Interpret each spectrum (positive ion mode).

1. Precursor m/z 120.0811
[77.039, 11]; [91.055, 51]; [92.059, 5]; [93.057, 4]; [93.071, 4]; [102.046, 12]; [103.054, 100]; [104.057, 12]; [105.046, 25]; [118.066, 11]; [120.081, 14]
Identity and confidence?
Ion formula C8H10N+; adduct and structure open. This scan alone may not settle the call. Estimated probability 0.93. Elutes at 21 s.
Fragment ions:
m/z 77.039 C6H5+ (loss of C2H5N)
m/z 91.055 C7H7+ (loss of CH3N)
m/z 102.046 C8H6+•
m/z 103.054 C8H7+ (loss of NH3)
m/z 120.081 precursor

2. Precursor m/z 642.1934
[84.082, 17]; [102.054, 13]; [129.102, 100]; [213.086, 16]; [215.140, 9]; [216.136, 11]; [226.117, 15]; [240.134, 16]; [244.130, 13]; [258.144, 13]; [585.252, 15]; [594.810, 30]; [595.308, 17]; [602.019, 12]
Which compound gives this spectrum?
Fragments with one fitting formula: 129.102 C6H13N2O+. Formula: undetermined. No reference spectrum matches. Elutes at 176 s.

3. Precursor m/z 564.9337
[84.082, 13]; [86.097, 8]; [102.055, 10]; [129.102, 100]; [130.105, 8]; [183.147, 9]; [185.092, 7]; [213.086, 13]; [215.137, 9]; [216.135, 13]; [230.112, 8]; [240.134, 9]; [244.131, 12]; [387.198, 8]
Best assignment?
Fragments with one fitting formula: 129.102 C6H13N2O+, 102.055 C4H8NO2+, 86.097 C5H12N+. Formula: undetermined. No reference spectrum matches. Elutes at 177 s.

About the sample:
Source: Homo sapiens
Acquired on: impact
Material: intestinal biopsy
Clinical group: inflammatory bowel disease
